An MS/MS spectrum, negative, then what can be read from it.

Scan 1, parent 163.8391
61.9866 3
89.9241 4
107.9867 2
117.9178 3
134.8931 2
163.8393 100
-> Likely inorganic or metal-containing ion. (p = 0.80). Observed at 1086 s. CE 40.

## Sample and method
Organism: Mus musculus
Acquired on: Thermo Q Exactive Plus Orbitrap
Preparation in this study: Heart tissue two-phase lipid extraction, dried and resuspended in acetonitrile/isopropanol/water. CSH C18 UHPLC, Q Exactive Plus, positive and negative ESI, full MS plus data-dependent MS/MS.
Genotype: Fgf21 floxed control (wild type)
Treatment: transverse aortic constriction
Time: 2 weeks post-surgery
Material: heart
Method: negative ion mode, reversed phase C18
Dataset: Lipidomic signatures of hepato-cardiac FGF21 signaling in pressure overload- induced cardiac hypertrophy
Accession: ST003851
